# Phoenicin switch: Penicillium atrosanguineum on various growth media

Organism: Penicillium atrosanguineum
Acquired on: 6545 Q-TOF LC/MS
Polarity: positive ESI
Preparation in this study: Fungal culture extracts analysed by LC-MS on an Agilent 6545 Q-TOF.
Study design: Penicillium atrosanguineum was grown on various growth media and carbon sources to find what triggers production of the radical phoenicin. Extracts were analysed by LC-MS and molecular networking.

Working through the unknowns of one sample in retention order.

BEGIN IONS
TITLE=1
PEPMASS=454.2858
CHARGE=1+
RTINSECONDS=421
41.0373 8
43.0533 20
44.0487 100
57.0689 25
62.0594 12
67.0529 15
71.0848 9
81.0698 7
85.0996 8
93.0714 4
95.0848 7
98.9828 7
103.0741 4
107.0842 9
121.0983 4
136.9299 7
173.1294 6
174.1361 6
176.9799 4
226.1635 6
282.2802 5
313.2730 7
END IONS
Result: Small ions: 95.0848 C7H11+, 81.0698 C6H9+, 71.0848 C5H11+, 62.0594 C2H8NO+, 57.0689 C4H9+, 44.0487 C2H6N+, 43.0533 C3H7+. No formula scored well. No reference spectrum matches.

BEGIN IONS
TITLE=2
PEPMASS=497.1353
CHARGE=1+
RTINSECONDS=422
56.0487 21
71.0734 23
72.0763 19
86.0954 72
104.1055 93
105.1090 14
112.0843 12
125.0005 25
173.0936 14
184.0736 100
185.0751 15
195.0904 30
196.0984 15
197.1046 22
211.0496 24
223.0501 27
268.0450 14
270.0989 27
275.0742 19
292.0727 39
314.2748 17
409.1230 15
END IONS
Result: Small ions: 86.0954 C5H12N+, 56.0487 C3H6N+. No formula scored well. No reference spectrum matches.

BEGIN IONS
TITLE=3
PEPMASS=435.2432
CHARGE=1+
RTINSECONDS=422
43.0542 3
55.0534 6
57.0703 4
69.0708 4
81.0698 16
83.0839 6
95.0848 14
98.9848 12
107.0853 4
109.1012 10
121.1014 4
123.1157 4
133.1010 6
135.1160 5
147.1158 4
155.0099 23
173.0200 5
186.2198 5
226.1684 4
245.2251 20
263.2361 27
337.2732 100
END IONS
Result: Small ions: 133.1010 C10H13+, 109.1012 C8H13+, 95.0848 C7H11+, 81.0698 C6H9+, 55.0534 C4H7+. No formula scored well. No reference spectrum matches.

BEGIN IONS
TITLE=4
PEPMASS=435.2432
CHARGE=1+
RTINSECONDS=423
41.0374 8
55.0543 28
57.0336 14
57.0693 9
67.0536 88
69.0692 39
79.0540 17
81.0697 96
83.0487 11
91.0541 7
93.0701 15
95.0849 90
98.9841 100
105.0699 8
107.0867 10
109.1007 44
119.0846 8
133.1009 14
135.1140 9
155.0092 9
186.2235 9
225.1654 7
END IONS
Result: Small ions: 133.1009 C10H13+, 119.0846 C9H11+, 109.1007 C8H13+, 105.0699 C8H9+, 95.0849 C7H11+, 93.0701 C7H9+, 91.0541 C7H7+, 81.0697 C6H9+, 79.0540 C6H7+, 69.0692 C5H9+, 67.0536 C5H7+, 57.0693 C4H9+, 57.0336 C3H5O+, 55.0543 C4H7+, 41.0374 C3H5+. No formula scored well. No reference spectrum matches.

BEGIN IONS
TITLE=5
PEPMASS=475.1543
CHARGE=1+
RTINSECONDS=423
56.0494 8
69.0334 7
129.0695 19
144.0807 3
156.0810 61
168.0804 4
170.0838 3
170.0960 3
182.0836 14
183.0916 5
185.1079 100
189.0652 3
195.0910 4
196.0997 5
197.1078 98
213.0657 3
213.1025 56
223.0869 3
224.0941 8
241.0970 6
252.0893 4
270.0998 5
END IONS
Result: Small ions: 156.0810 C11H10N+, 129.0695 C10H9+, 56.0494 C3H6N+. Candidate ion formulas, none certain: C19H27N2O12+ (97% of fragment height). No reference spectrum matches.

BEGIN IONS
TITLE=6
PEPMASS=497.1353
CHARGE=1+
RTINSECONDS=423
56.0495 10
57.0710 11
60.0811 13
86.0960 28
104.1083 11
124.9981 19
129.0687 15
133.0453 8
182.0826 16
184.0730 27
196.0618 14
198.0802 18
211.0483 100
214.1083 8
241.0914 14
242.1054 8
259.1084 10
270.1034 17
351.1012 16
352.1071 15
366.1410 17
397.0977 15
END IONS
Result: Small ions: 86.0960 C5H12N+, 60.0811 C3H10N+, 56.0495 C3H6N+. No formula scored well. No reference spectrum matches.

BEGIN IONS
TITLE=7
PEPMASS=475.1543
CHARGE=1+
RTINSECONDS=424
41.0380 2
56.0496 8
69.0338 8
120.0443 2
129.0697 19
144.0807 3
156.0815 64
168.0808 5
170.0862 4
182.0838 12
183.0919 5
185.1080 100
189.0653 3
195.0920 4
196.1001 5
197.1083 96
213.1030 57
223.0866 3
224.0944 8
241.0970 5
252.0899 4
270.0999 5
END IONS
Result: Small ions: 156.0815 C11H10N+, 129.0697 C10H9+, 69.0338 C4H5O+, 56.0496 C3H6N+. Candidate ion formulas, none certain: C19H27N2O12+ (94% of fragment height). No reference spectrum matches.

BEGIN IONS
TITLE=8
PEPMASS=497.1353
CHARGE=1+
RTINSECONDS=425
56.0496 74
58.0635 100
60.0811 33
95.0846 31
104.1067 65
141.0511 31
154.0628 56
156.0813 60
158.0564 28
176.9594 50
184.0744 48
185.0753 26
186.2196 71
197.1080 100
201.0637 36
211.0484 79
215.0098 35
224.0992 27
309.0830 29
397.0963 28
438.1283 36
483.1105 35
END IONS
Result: Small ions: 156.0813 C11H10N+, 104.1067 C5H14NO+, 60.0811 C3H10N+, 56.0496 C3H6N+. Often a marker: 104.1067 (choline); isomers are possible. No formula scored well. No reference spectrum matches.

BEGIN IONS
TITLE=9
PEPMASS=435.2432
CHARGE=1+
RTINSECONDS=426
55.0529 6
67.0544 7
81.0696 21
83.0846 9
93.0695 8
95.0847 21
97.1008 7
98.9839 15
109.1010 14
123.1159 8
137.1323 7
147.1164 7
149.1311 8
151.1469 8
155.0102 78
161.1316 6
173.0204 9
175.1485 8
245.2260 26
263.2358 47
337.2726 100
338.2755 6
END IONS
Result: Small ions: 161.1316 C12H17+, 147.1164 C11H15+, 137.1323 C10H17+, 109.1010 C8H13+, 97.1008 C7H13+, 95.0847 C7H11+, 93.0695 C7H9+, 83.0846 C6H11+, 81.0696 C6H9+, 67.0544 C5H7+. No formula scored well. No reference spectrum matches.

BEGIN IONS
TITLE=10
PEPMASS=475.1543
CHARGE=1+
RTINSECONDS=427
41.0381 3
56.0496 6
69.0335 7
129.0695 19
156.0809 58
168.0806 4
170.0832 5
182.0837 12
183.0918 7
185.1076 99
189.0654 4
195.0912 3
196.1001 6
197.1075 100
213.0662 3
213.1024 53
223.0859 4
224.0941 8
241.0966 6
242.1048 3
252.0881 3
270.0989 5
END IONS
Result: Small ions: 156.0809 C11H10N+, 129.0695 C10H9+, 56.0496 C3H6N+. Candidate ion formulas, none certain: C19H27N2O12+ (97% of fragment height). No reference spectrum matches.

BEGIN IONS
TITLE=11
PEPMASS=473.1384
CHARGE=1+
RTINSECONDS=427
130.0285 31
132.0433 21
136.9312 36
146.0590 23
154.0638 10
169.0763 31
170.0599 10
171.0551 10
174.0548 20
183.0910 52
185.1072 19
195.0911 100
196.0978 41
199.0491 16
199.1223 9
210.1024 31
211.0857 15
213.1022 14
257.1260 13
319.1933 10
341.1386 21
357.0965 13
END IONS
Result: No formula scored well. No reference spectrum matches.

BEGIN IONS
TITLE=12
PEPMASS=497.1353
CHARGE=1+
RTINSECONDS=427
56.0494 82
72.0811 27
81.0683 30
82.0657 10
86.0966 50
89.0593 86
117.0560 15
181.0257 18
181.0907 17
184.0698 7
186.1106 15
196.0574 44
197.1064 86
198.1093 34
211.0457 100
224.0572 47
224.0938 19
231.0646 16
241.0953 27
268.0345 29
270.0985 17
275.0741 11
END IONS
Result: Small ions: 89.0593 C4H9O2+, 86.0966 C5H12N+, 82.0657 C5H8N+, 72.0811 C4H10N+, 56.0494 C3H6N+. Often a marker: 89.0593 (polyethylene glycol unit), 86.0966 (leucine or isoleucine immonium); isomers are possible. No formula scored well. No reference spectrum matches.

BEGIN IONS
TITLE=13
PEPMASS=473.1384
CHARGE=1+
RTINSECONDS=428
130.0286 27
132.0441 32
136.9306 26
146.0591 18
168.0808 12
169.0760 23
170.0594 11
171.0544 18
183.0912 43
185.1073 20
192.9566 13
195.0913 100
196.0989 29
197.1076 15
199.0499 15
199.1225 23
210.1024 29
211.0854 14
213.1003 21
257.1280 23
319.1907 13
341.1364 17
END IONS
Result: No formula scored well. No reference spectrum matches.

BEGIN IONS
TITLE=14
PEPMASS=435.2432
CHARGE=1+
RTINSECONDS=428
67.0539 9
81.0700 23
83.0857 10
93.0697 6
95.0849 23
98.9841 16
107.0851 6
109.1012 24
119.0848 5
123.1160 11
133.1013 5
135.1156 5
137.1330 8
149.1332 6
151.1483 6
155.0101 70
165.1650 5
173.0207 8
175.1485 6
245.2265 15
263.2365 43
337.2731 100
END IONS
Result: Small ions: 151.1483 C11H19+, 149.1332 C11H17+, 137.1330 C10H17+, 123.1160 C9H15+, 109.1012 C8H13+, 107.0851 C8H11+, 95.0849 C7H11+, 93.0697 C7H9+, 83.0857 C6H11+, 81.0700 C6H9+, 67.0539 C5H7+. No formula scored well. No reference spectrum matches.

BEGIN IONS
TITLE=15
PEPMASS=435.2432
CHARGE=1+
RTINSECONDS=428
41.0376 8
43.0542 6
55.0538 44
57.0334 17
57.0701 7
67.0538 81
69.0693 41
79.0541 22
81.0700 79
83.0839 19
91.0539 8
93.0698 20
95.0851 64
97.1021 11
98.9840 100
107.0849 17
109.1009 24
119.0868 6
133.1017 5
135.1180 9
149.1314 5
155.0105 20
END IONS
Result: Small ions: 133.1017 C10H13+, 109.1009 C8H13+, 107.0849 C8H11+, 95.0851 C7H11+, 93.0698 C7H9+, 91.0539 C7H7+, 81.0700 C6H9+, 79.0541 C6H7+, 69.0693 C5H9+, 67.0538 C5H7+, 57.0701 C4H9+, 57.0334 C3H5O+, 55.0538 C4H7+, 43.0542 C3H7+, 41.0376 C3H5+. No formula scored well. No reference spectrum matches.

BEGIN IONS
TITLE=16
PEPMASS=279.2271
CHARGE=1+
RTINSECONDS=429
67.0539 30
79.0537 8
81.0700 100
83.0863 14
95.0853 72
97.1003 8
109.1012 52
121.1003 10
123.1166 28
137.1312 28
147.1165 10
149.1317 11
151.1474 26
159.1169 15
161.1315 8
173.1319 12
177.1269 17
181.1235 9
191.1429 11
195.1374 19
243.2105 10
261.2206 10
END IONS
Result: Small ions: 97.1003 C7H13+, 79.0537 C6H7+, 67.0539 C5H7+. Candidate ion formulas, none certain: C13H31N2O4+ (69% of fragment height). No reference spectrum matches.

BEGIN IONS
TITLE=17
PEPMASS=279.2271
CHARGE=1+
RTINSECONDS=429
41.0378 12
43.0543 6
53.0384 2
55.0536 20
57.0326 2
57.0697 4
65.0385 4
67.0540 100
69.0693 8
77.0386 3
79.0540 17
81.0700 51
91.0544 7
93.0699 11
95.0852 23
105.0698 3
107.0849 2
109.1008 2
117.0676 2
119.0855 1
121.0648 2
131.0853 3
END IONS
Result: Small ions: 79.0540 C6H7+, 69.0693 C5H9+, 67.0540 C5H7+, 55.0536 C4H7+, 43.0543 C3H7+, 41.0378 C3H5+. Candidate ion formulas, none certain: C13H31N2O4+ (100% of fragment height). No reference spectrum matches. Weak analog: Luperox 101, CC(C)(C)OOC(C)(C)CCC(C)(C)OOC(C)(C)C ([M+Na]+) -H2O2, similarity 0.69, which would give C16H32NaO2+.

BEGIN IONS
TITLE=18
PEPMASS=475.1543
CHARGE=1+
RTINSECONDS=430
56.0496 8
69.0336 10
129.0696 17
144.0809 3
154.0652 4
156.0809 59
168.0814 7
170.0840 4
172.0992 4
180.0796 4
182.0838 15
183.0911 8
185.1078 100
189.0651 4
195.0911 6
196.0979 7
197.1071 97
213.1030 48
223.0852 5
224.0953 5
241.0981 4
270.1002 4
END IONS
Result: Small ions: 156.0809 C11H10N+, 129.0696 C10H9+, 56.0496 C3H6N+. Candidate ion formulas, none certain: C19H27N2O12+ (97% of fragment height). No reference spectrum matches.

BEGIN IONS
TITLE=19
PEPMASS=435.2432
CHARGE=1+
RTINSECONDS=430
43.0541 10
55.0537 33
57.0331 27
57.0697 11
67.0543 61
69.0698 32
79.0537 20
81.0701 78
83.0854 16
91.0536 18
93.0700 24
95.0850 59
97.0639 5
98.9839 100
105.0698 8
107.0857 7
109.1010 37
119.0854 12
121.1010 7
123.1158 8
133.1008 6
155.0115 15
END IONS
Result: Small ions: 133.1008 C10H13+, 121.1010 C9H13+, 119.0854 C9H11+, 109.1010 C8H13+, 107.0857 C8H11+, 105.0698 C8H9+, 95.0850 C7H11+, 93.0700 C7H9+, 91.0536 C7H7+, 83.0854 C6H11+, 81.0701 C6H9+, 79.0537 C6H7+, 69.0698 C5H9+, 67.0543 C5H7+, 57.0697 C4H9+, 57.0331 C3H5O+, 55.0537 C4H7+, 43.0541 C3H7+. Often a marker: 91.0536 (benzyl or tropylium); isomers are possible. No formula scored well. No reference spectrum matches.

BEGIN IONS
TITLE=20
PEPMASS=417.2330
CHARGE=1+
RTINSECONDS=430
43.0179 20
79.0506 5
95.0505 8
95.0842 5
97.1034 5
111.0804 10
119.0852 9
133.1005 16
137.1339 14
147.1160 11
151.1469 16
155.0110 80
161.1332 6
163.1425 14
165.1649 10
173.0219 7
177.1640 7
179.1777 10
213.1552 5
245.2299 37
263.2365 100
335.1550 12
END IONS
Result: Small ions: 161.1332 C12H17+, 147.1160 C11H15+, 133.1005 C10H13+, 119.0852 C9H11+, 43.0179 C2H3O+. No formula scored well. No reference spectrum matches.

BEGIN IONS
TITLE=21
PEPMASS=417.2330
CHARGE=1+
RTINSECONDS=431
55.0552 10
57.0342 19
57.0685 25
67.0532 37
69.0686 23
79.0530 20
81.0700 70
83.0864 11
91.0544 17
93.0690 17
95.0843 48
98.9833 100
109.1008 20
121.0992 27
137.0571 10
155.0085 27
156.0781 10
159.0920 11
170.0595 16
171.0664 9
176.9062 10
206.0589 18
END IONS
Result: Small ions: 109.1008 C8H13+, 91.0544 C7H7+, 83.0864 C6H11+, 81.0700 C6H9+, 57.0342 C3H5O+, 55.0552 C4H7+. Often a marker: 91.0544 (benzyl or tropylium); isomers are possible. No formula scored well. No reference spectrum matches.

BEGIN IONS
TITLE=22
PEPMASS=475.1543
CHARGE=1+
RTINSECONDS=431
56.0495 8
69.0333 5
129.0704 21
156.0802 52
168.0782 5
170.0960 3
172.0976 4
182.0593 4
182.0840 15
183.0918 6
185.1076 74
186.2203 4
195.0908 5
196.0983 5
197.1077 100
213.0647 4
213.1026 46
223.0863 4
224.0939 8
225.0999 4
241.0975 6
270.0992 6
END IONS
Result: Small ions: 156.0802 C11H10N+, 129.0704 C10H9+, 56.0495 C3H6N+. Candidate ion formulas, none certain: C19H27N2O12+ (94% of fragment height). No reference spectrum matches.
